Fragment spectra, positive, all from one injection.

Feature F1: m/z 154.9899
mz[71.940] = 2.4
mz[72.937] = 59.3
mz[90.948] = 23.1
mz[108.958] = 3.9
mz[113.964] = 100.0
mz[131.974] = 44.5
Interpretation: Likely inorganic or metal-containing ion. RT 378 s.

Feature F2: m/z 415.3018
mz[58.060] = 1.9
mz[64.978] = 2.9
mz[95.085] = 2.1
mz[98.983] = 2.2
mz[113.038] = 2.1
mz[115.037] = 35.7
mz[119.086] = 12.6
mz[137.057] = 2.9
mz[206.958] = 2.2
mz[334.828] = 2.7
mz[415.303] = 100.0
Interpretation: Low-mass fragments fit 119.086 C9H11+, 113.038 C9H5+, 95.085 C7H11+. RT 380 s.

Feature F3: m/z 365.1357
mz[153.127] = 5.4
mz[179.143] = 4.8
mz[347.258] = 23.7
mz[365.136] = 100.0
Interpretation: Tentative composition C20H22NaO5+. A better scan would help confirm this. RT 386 s.

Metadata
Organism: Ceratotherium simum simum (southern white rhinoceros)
Instrument: Q Exactive
Preparation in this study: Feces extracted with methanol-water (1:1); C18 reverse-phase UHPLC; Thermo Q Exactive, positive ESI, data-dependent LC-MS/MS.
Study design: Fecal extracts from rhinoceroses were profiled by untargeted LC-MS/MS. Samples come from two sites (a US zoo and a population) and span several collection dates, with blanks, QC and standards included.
Sex: female
Method: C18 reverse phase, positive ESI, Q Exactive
Material: feces
Latitude and longitude as deposited: 32.88 N, 117.23 W
Extract: methanol-water (1:1)
Health: healthy
Setting: zoo
Title: SD Zoo - Rhino fecal samples 2019
Tags: Rhino, fecal
